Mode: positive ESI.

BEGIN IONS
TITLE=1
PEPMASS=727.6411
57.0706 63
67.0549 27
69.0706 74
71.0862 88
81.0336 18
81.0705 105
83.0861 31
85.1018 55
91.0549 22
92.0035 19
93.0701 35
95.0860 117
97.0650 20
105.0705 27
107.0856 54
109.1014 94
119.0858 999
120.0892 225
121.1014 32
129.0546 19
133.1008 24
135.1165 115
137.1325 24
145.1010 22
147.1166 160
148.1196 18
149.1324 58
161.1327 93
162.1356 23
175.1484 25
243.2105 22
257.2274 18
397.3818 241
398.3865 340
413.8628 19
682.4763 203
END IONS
A weak lead: CE 20:2;O2, C47H80O4, [M+NH4]+. What was isolated is the M+1 isotope of that ion. Confidence 0.58. Retention 7.6 min.

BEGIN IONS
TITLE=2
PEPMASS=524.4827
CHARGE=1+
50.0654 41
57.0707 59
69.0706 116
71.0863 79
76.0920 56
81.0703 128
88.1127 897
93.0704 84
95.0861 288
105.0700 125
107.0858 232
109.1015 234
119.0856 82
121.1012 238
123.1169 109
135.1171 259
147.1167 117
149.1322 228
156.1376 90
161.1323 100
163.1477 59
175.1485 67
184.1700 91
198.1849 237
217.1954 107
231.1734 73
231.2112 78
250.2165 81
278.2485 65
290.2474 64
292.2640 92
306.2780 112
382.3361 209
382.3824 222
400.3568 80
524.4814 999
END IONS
A weak lead: NAE 34:5, C36H63NO2, [M+H-H2O]+. Confidence 0.58. Retention 7.7 min.
Annotated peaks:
- 524.4814 C36H62NO+ precursor
- 400.3568 C27H46NO+ loss of C9H16
- 306.2780 C20H36NO+
- 292.2640 C19H34NO+
- 290.2474 C19H32NO+
- 278.2485 C18H32NO+
- 250.2165 C16H28NO+
- 231.2112 C17H27+
- 231.1734 C16H23O+
- 217.1954 C16H25+
- 198.1849 C12H24NO+
- 184.1700 C11H22NO+
- 175.1485 C13H19+
- 163.1477 C12H19+
- 161.1323 C12H17+
- 156.1376 C9H18NO+
- 149.1322 C11H17+
- 147.1167 C11H15+
- 135.1171 C10H15+
- 123.1169 C9H15+
- 121.1012 C9H13+
- 119.0856 C9H11+
- 109.1015 C8H13+
- 107.0858 C8H11+
- 105.0700 C8H9+
- 95.0861 C7H11+
- 93.0704 C7H9+
- 88.1127 C5H14N+
- 81.0703 C6H9+
- 71.0863 C5H11+
- 69.0706 C5H9+
- 57.0707 C4H9+

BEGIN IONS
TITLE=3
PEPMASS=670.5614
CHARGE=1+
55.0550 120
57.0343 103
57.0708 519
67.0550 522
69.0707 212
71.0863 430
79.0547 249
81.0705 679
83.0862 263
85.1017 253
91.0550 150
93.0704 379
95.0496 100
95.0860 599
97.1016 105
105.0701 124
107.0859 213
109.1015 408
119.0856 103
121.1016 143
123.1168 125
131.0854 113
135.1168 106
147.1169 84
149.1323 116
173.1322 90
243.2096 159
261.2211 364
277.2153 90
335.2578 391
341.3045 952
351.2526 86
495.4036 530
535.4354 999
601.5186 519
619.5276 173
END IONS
Composition C39H76NO7+; not identified further. Confidence 0.98. Retention 7.7 min.
Annotated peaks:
- 495.4036 C30H55O5+ loss of C9H21NO2
- 351.2526 C21H35O4+
- 341.3045 C21H41O3+
- 335.2578 C21H35O3+
- 277.2153 C18H29O2+
- 261.2211 C18H29O+
- 243.2096 C18H27+
- 173.1322 C13H17+
- 149.1323 C11H17+
- 147.1169 C11H15+
- 135.1168 C10H15+
- 131.0854 C10H11+
- 123.1168 C9H15+
- 121.1016 C9H13+
- 119.0856 C9H11+
- 109.1015 C8H13+
- 107.0859 C8H11+
- 105.0701 C8H9+
- 97.1016 C7H13+
- 95.0860 C7H11+
- 95.0496 C6H7O+
- 93.0704 C7H9+
- 91.0550 C7H7+
- 85.1017 C6H13+
- 83.0862 C6H11+
- 81.0705 C6H9+
- 79.0547 C6H7+
- 71.0863 C5H11+
- 69.0707 C5H9+
- 67.0550 C5H7+
- 57.0708 C4H9+
- 57.0343 C3H5O+
- 55.0550 C4H7+

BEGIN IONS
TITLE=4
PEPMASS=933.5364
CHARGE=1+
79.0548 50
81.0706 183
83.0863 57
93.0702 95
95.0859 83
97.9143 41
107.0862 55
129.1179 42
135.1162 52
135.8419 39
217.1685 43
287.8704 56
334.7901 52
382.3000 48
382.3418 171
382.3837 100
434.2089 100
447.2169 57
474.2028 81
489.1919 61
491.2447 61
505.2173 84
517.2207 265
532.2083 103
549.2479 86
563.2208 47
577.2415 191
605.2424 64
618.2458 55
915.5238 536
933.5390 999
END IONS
Neutral losses: H2O to 915.5238. By mass alone: 107.0862 C8H11+, 95.0859 C7H11+, 93.0702 C7H9+, 83.0863 C6H11+, 81.0706 C6H9+, 79.0548 C6H7+. No formula scored well. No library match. Retention 7.8 min.

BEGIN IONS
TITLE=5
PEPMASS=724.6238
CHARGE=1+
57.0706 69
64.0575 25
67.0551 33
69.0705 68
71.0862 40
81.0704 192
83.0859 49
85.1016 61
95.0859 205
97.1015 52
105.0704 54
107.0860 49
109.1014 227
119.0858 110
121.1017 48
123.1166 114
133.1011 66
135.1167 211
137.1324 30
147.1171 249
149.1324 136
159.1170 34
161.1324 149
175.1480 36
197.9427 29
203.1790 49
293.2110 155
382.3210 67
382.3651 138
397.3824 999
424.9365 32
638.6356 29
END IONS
Formula candidates: C47H82NO4+ 0.51. The first would be C47H78O4 as [M+NH4]+. If C47H82NO4+: fragment formulas: 397.3824 C29H49+, 293.2110 C18H29O3+, 203.1790 C15H23+, 161.1324 C12H17+, 149.1324 C11H17+, 147.1171 C11H15+, 135.1167 C10H15+, 133.1011 C10H13+, 123.1166 C9H15+, 121.1017 C9H13+, 119.0858 C9H11+, 109.1014 C8H13+, 107.0860 C8H11+, 105.0704 C8H9+, 97.1015 C7H13+, 95.0859 C7H11+, 85.1016 C6H13+, 83.0859 C6H11+, 81.0704 C6H9+, 69.0705 C5H9+, 57.0706 C4H9+. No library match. Retention 7.8 min.

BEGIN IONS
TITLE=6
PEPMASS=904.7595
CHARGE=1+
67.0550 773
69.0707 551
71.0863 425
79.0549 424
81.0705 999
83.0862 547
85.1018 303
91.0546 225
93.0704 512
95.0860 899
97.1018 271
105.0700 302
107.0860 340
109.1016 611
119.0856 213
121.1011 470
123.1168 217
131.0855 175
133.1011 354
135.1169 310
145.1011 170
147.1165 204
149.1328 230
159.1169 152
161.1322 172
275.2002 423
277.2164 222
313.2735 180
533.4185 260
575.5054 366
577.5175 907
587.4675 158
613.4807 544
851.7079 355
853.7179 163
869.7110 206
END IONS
Tentative composition C55H102NO8+. Retention 7.8 min.
Annotated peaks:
- 853.7179 C54H95NO6+•
- 587.4675 C37H63O5+
- 577.5175 C37H69O4+
- 575.5054 C37H67O4+
- 533.4185 C33H57O5+
- 313.2735 C19H37O3+
- 277.2164 C18H29O2+
- 275.2002 C18H27O2+
- 161.1322 C12H17+
- 159.1169 C12H15+
- 149.1328 C11H17+
- 147.1165 C11H15+
- 145.1011 C11H13+
- 135.1169 C10H15+
- 133.1011 C10H13+
- 131.0855 C10H11+
- 123.1168 C9H15+
- 121.1011 C9H13+
- 119.0856 C9H11+
- 109.1016 C8H13+
- 107.0860 C8H11+
- 105.0700 C8H9+
- 97.1018 C7H13+
- 95.0860 C7H11+
- 93.0704 C7H9+
- 91.0546 C7H7+
- 85.1018 C6H13+
- 83.0862 C6H11+
- 81.0705 C6H9+
- 79.0549 C6H7+
- 71.0863 C5H11+
- 69.0707 C5H9+
- 67.0550 C5H7+

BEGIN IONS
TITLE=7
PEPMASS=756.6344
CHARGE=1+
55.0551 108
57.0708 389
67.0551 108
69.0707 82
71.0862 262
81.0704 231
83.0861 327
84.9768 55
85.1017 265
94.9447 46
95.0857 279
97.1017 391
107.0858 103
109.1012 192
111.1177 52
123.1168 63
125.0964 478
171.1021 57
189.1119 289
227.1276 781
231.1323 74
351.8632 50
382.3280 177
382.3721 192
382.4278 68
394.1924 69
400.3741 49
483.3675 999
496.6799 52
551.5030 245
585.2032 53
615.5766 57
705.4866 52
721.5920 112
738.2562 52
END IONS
Likely formula C44H82O8 ([M+NH4]+, ion C44H86NO8+). Likely class: Glycerolipids. Confidence 0.97. Retention 8.0 min.
Annotated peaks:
- 615.5766 C41H75O3+ loss of C3H11NO5
- 551.5030 C35H67O4+
- 483.3675 C28H51O6+
- 227.1276 C12H19O4+
- 189.1119 C9H17O4+
- 171.1021 C9H15O3+
- 125.0964 C8H13O+
- 123.1168 C9H15+
- 111.1177 C8H15+
- 109.1012 C8H13+
- 107.0858 C8H11+
- 97.1017 C7H13+
- 95.0857 C7H11+
- 85.1017 C6H13+
- 83.0861 C6H11+
- 81.0704 C6H9+
- 71.0862 C5H11+
- 69.0707 C5H9+
- 67.0551 C5H7+
- 57.0708 C4H9+
- 55.0551 C4H7+
Structure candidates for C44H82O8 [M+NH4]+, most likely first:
- CCCCCCCCCCCCCCCC(=O)OCC(COC(=O)CCCCCCCCCCCCCCC)OC(=O)CC(C)CCC(C)C(=O)O, p=0.05
- not listed, p=0.95

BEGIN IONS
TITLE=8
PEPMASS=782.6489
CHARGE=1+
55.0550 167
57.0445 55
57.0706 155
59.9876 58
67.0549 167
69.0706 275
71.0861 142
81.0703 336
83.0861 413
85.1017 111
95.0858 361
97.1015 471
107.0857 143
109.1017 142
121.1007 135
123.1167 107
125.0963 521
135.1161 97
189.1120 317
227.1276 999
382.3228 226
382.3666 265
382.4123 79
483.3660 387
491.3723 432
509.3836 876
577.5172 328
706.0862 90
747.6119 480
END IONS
Neutral losses: H2O + NH3 to 747.6119. By mass alone: 123.1167 C9H15+, 121.1007 C9H13+, 109.1017 C8H13+, 107.0857 C8H11+, 97.1015 C7H13+, 95.0858 C7H11+, 85.1017 C6H13+, 83.0861 C6H11+, 81.0703 C6H9+, 71.0861 C5H11+, 69.0706 C5H9+, 67.0549 C5H7+, 57.0706 C4H9+, 57.0445 C2H5N2+, 55.0550 C4H7+. No formula scored well. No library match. Retention 8.2 min.

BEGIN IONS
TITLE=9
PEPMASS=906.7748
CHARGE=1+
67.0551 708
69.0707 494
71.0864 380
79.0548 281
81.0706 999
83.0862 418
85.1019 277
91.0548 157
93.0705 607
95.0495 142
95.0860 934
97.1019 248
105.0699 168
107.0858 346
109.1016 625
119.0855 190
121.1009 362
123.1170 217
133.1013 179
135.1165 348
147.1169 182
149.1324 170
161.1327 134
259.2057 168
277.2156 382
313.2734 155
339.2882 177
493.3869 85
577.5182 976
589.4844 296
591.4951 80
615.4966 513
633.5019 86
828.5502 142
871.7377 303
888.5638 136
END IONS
Tentative composition C55H104NO8+. Retention 8.2 min.
Annotated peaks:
- 871.7377 C55H99O7+ loss of H2O + NH3
- 589.4844 C37H65O5+
- 577.5182 C37H69O4+
- 339.2882 C21H39O3+
- 313.2734 C19H37O3+
- 277.2156 C18H29O2+
- 259.2057 C18H27O+
- 161.1327 C12H17+
- 149.1324 C11H17+
- 147.1169 C11H15+
- 135.1165 C10H15+
- 133.1013 C10H13+
- 123.1170 C9H15+
- 121.1009 C9H13+
- 119.0855 C9H11+
- 109.1016 C8H13+
- 107.0858 C8H11+
- 105.0699 C8H9+
- 97.1019 C7H13+
- 95.0860 C7H11+
- 95.0495 C6H7O+
- 93.0705 C7H9+
- 91.0548 C7H7+
- 85.1019 C6H13+
- 83.0862 C6H11+
- 81.0706 C6H9+
- 79.0548 C6H7+
- 71.0864 C5H11+
- 69.0707 C5H9+
- 67.0551 C5H7+

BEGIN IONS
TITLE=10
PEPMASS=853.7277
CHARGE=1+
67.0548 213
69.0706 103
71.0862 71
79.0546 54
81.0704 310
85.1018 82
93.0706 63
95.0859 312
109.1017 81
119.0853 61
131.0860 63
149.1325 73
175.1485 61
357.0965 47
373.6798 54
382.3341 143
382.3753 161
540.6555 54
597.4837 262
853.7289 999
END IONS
By mass alone: 149.1325 C11H17+, 131.0860 C10H11+, 119.0853 C9H11+, 109.1017 C8H13+, 95.0859 C7H11+, 93.0706 C7H9+, 85.1018 C6H13+, 81.0704 C6H9+, 79.0546 C6H7+, 71.0862 C5H11+, 69.0706 C5H9+, 67.0548 C5H7+. No formula scored well. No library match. Retention 8.2 min.

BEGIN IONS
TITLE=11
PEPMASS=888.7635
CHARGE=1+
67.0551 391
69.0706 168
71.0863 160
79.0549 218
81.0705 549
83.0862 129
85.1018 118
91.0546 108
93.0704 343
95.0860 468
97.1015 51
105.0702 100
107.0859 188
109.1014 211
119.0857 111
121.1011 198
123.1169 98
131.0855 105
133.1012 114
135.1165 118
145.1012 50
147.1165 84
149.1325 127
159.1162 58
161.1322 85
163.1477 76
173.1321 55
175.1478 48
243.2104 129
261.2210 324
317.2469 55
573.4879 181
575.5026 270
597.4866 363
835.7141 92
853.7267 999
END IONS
Tentative composition C55H102NO7+. Retention 8.4 min.
Annotated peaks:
- 853.7267 C55H97O6+ loss of H2O + NH3
- 835.7141 C55H95O5+ loss of 2 H2O + NH3
- 575.5026 C37H67O4+
- 573.4879 C37H65O4+
- 317.2469 C21H33O2+
- 261.2210 C18H29O+
- 243.2104 C18H27+
- 175.1478 C13H19+
- 173.1321 C13H17+
- 163.1477 C12H19+
- 161.1322 C12H17+
- 159.1162 C12H15+
- 149.1325 C11H17+
- 147.1165 C11H15+
- 145.1012 C11H13+
- 135.1165 C10H15+
- 133.1012 C10H13+
- 131.0855 C10H11+
- 123.1169 C9H15+
- 121.1011 C9H13+
- 119.0857 C9H11+
- 109.1014 C8H13+
- 107.0859 C8H11+
- 105.0702 C8H9+
- 97.1015 C7H13+
- 95.0860 C7H11+
- 93.0704 C7H9+
- 91.0546 C7H7+
- 85.1018 C6H13+
- 83.0862 C6H11+
- 81.0705 C6H9+
- 79.0549 C6H7+
- 71.0863 C5H11+
- 69.0706 C5H9+
- 67.0551 C5H7+

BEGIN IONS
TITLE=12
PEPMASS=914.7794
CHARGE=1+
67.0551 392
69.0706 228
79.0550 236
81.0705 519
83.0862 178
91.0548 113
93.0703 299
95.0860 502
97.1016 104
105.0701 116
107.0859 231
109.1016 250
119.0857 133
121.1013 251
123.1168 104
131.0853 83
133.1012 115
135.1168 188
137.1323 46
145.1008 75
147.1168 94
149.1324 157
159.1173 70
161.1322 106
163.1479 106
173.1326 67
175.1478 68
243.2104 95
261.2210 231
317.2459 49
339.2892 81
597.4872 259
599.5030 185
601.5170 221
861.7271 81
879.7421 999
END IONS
Likely formula C57H100O7 ([M+NH4]+, ion C57H104NO7+). Likely class: Glycerolipids. Confidence 0.95. Retention 8.4 min.
Annotated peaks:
- 879.7421 C57H99O6+ loss of H2O + NH3
- 601.5170 C39H69O4+
- 599.5030 C39H67O4+
- 597.4872 C39H65O4+
- 339.2892 C21H39O3+
- 261.2210 C18H29O+
- 243.2104 C18H27+
- 175.1478 C13H19+
- 173.1326 C13H17+
- 163.1479 C12H19+
- 161.1322 C12H17+
- 159.1173 C12H15+
- 149.1324 C11H17+
- 147.1168 C11H15+
- 145.1008 C11H13+
- 137.1323 C10H17+
- 135.1168 C10H15+
- 133.1012 C10H13+
- 131.0853 C10H11+
- 123.1168 C9H15+
- 121.1013 C9H13+
- 119.0857 C9H11+
- 109.1016 C8H13+
- 107.0859 C8H11+
- 105.0701 C8H9+
- 97.1016 C7H13+
- 95.0860 C7H11+
- 93.0703 C7H9+
- 91.0548 C7H7+
- 83.0862 C6H11+
- 81.0705 C6H9+
- 79.0550 C6H7+
- 69.0706 C5H9+
- 67.0551 C5H7+

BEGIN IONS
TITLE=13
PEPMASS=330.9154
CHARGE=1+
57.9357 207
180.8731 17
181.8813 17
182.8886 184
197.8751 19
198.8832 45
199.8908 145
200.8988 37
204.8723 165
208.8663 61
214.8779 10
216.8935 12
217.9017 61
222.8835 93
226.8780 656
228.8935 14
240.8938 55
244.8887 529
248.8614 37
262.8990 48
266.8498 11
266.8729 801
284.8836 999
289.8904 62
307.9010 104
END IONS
Likely inorganic or metal-containing ion. Confidence 0.80. Retention 8.4 min.

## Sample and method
Species: Persicaria chinensis
Mass spectrometer: Q Exactive
Extract: ethyl acetate (100%)
Method: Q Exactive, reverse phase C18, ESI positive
Material: leaves
Data set: sdiv ecometabolomics toydataset
